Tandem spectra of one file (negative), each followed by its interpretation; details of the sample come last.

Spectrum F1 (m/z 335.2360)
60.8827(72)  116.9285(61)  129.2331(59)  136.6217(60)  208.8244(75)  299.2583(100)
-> Likely formula C18H36O3 ([M+Cl]-, ion C18H36ClO3-). Some main peaks are unassigned, so the spectrum may be mixed. Retention time: 369 s. CE 30.

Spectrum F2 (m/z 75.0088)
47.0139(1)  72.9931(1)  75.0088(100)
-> Likely formula C2H4O3 ([M-H]-, ion C2H3O3-). This scan alone may not settle the call. (p = 0.85). Retention time: 382 s. CE 30.
Annotated peaks: 75.0088 = C2H3O3- precursor | 47.0139 = CH3O2- loss of CO
Possible structures for C2H4O3 [M-H]- (probability): Glycolic acid, O=C(O)CO: 0.44 | Peracetic acid, CC(=O)OO: 0.10 | oxirane-2,2-diol, OC1(O)CO1: 0.05 | something else: 0.41

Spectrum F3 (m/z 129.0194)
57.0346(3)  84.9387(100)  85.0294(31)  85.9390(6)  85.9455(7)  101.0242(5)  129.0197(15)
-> Likely formula C5H6O4 ([M-H]-, ion C5H5O4-). Some main peaks are unassigned, so the spectrum may be mixed. The spectrum may be mixed. Retention time: 370 s. CE 30.

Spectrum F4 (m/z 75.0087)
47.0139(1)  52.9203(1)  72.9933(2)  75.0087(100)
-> Likely formula C2H4O3 ([M-H]-, ion C2H3O3-). Retention time: 373 s. CE 30.

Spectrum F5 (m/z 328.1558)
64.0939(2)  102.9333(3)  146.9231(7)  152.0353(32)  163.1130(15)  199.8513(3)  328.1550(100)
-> Likely formula C19H23NO4 ([M-H]-, ion C19H22NO4-). (p = 0.80). Retention time: 382 s. CE 30.
Annotated peaks: 328.1550 = C19H22NO4- precursor | 163.1130 = C11H15O- | 152.0353 = C7H6NO3-

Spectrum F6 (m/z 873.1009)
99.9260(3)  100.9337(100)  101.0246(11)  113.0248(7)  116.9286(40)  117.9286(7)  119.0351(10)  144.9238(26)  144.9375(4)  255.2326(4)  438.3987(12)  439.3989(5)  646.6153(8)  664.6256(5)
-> Small ions: 119.0351 C4H7O4-, 113.0248 C5H5O3-, 101.0246 C4H5O3-. Formula: undetermined. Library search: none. Retention time: 384 s. CE 30.

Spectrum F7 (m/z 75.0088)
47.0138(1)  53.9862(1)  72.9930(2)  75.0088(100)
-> Likely formula C2H4O3 ([M-H]-, ion C2H3O3-). Retention time: 369 s. CE 30.

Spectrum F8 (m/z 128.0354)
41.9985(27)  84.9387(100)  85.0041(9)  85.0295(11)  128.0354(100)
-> Composition C5H6NO3-; not identified further. The spectrum may be mixed. Retention time: 385 s. CE 30.

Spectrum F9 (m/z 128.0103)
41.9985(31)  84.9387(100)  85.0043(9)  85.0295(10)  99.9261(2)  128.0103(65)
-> Composition C3H2N3O3-; not identified further. This scan alone may not settle the call. Retention time: 383 s. CE 30.

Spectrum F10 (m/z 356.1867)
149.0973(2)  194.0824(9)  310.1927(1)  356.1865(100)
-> Best ion formula, uncertain: C21H26NO4-. (p = 0.85). Retention time: 384 s. CE 30.
Annotated peaks: 356.1865 = C21H26NO4- precursor | 194.0824 = C10H12NO3- | 149.0973 = C10H13O-

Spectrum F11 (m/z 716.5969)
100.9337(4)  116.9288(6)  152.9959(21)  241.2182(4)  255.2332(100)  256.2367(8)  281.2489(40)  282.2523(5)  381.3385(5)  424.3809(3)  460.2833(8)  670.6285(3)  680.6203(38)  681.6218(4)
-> Likely formula C42H83NO5 ([M+Cl]-, ion C42H83ClNO5-). (p = 0.78). Retention time: 381 s. CE 30.
Annotated peaks: 680.6203 = C42H82NO5- loss of HCl | 381.3385 = C24H45O3- | 281.2489 = C18H33O2- | 255.2332 = C16H31O2- | 152.9959 = C4H6ClO4-

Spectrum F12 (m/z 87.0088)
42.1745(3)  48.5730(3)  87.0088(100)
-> Composition C3H3O3-; not identified further. This scan alone may not settle the call. Retention time: 384 s. CE 30.

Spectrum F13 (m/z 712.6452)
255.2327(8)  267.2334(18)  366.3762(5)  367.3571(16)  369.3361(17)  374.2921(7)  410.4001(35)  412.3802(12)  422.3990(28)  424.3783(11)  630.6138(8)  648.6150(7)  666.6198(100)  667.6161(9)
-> Composition C43H86NO6-; not identified further. Retention time: 382 s. CE 30.

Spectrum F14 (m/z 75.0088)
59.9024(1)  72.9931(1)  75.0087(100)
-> Composition C2H3O3-; not identified further. This scan alone may not settle the call. Retention time: 378 s. CE 30.

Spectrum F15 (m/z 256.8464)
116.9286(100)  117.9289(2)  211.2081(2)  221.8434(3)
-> Likely inorganic or metal-containing ion. (p = 0.80). Retention time: 378 s. CE 30.

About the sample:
Organism: Lacticaseibacillus casei
Mass spectrometer: Thermo Orbitrap Exploris 120
This injection: medium: MRS; dose: 1.5 mM; genotype: wild type; treatment: hydrogen peroxide oxidative stress; material: bacterial cells; method: negative ion mode, reversed phase; time: 2 hours
Project: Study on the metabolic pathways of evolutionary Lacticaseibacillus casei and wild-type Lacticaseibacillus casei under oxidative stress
